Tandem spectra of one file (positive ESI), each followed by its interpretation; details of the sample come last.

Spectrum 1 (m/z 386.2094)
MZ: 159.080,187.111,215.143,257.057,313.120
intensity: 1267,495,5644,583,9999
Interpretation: Formula candidates: C19H33NO5P+, score 0.75. The first would be C19H32NO5P as [M+H]+. If C19H33NO5P+: fragments: 313.120 C15H22O5P+, 257.057 C11H14O5P+, 215.143 C15H19O+, 187.111 C13H15O+, 159.080 C11H11O+. Elutes at 11.8 min.

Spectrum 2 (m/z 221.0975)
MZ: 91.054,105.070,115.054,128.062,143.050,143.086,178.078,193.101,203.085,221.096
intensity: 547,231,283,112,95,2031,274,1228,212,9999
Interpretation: Likely formula C16H12O ([M+H]+, ion C16H13O+). Elutes at 12.4 min.
Peaks: 91.054 = C7H7+; 105.070 = C8H9+; 115.054 = C9H7+; 143.050 = C10H7O+ (loss of C6H6); 178.078 = C14H10+•; 193.101 = C15H13+ (loss of CO); 203.085 = C16H11+ (loss of H2O); 221.096 = precursor
Possible structures for C16H12O [M+H]+ (probability): 2-benzylidene-3H-inden-1-one, O=C1C(=Cc2ccccc2)Cc2ccccc21 (6%); 3-benzylidene-1H-inden-2-one, O=C1Cc2ccccc2C1=Cc1ccccc1 (5%); 3-phenyl-2H-naphthalen-1-one, O=C1CC(c2ccccc2)=Cc2ccccc21 (4%); not listed (85%)

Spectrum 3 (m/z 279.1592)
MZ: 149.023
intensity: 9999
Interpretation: [M+H]+ of C16H22O4; a weak lead is Dibutyl phthalate, CCCCOC(=O)c1ccccc1C(=O)OCCCC or something close to it. Class: Benzene and substituted derivatives. Elutes at 12.2 min.
Peaks: 149.023 = C8H5O3+
Possible structures for C16H22O4 [M+H]+ (probability): Dibutyl phthalate, CCCCOC(=O)c1ccccc1C(=O)OCCCC (52%); Diisobutyl phthalate, CC(C)COC(=O)c1ccccc1C(=O)OCC(C)C (7%); MEHP, CCCCC(CC)COC(=O)c1ccccc1C(=O)O (5%); not listed (36%)

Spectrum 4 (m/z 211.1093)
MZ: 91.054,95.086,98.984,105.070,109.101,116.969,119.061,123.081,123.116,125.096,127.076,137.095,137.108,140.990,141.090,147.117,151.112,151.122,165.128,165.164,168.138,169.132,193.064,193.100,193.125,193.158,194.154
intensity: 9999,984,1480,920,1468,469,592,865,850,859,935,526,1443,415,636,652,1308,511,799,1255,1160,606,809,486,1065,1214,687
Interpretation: Best ion formula, uncertain: C8H20O4P+. The call may need more than this one scan. Elutes at 12.6 min.
Peaks: 91.054 = C7H7+; 95.086 = C7H11+; 98.984 = H4O4P+; 105.070 = C8H9+; 109.101 = C8H13+; 123.081 = C8H11O+ (loss of H9O3P); 125.096 = C8H13O+ (loss of H7O3P); 193.100 = C8H18O3P+ (loss of H2O)

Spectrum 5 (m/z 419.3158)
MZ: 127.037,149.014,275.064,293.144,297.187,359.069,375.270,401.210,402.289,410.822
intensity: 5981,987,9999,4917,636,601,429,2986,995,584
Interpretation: Best ion formula, uncertain: C26H43O4+. This scan alone may not settle the call. Much of the strong signal is not assigned to this ion. Elutes at 12.9 min.

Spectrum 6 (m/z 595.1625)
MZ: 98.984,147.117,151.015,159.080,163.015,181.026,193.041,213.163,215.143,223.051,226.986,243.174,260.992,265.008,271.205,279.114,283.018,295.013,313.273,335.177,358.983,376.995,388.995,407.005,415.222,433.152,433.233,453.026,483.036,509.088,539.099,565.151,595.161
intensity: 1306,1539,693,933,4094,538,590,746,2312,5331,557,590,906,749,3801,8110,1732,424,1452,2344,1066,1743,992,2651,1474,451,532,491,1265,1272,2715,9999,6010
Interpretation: Precursor loses CH2O to 565.151, C4H8 to 539.099. Low-mass fragments fit 147.117 C11H15+. Elutes at 13.0 min.

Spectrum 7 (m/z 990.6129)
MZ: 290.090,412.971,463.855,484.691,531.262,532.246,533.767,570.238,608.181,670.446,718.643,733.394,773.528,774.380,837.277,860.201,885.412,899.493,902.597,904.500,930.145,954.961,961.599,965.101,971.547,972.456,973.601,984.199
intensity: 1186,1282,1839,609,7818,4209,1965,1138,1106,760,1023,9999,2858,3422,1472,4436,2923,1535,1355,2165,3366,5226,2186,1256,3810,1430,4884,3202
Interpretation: Best ion formula, uncertain: C58H90NO8P2+. Another ion of the same compound would help confirm this. Elutes at 12.0 min.

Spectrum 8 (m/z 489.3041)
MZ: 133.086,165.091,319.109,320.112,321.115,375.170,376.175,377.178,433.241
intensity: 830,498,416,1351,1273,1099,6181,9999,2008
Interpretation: Best ion formula, uncertain: C29H44O4P+. The selected precursor is its M+2 isotope peak. Elutes at 13.0 min.

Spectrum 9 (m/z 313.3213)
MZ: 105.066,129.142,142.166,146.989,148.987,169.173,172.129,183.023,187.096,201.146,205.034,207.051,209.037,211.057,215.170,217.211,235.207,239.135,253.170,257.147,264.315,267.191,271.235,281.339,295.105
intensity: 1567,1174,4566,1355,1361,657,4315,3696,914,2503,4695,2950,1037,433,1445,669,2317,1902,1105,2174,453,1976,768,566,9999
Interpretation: Composition C19H41N2O+; not identified further. This scan alone may not settle the call. Much of the strong signal is not assigned to this ion. Elutes at 12.8 min.

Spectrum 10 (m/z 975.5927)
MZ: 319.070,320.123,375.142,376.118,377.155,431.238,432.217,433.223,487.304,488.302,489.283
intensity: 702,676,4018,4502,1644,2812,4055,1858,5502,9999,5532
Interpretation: Best ion formula, uncertain: C58H87O8P2+. The selected precursor is its M+2 isotope peak. Elutes at 11.9 min.

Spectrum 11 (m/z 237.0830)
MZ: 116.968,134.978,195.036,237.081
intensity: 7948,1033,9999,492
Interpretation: Likely calcium adduct ion: CaC8H21O3S+. Elutes at 12.9 min.

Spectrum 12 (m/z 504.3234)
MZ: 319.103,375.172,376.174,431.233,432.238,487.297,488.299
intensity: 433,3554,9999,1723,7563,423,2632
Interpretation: Best ion formula, uncertain: C29H47NO4P+. Another ion of the same compound would help confirm this. Much of the strong signal is not assigned to this ion. Elutes at 12.0 min.

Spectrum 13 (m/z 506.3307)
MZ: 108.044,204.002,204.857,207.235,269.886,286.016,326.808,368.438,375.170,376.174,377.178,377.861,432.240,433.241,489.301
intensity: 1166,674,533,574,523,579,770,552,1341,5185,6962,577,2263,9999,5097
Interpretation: Formula candidates: C25H48NO9+, score 0.67. The first would be C25H44O9 as [M+NH4]+. If C25H48NO9+: fragment formulas: 433.241 C21H37O9+, 377.178 C17H29O9+. Elutes at 13.1 min.

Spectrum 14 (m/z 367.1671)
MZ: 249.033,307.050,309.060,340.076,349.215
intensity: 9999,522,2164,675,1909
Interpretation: Best ion formula, uncertain: C24H24NaO2+. Another ion of the same compound would help confirm this. Much of the strong signal is not assigned to this ion. Elutes at 12.8 min.

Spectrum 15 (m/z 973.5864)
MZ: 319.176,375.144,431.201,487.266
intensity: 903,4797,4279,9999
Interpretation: Best ion formula, uncertain: C58H87O8P2+. This scan alone may not settle the call. Elutes at 11.7 min.
Peaks: 431.201 = C31H27O2+
Possible structures for C29H43O4P [2M+H]+ (probability): CC(C)(C)c1cc2c(c(C(C)(C)C)c1)OP(=O)(O)Oc1c(cc(C(C)(C)C)cc1C(C)(C)C)C2 (30%); not listed (70%)

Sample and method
Species: Homo sapiens
Acquired on: LTQ Orbitrap Velos
Treatment: pandemic H1N1 influenza virus (Cal04)
Method: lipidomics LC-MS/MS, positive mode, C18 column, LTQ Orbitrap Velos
Time: 36 h
Material: cultured lung cells, lipid extract
Strain: Calu-3
Extract: MPLEx chloroform/methanol, organic phase (lipids)
Data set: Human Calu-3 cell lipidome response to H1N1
Keywords: omics, lipidomics, H7N9
MassIVE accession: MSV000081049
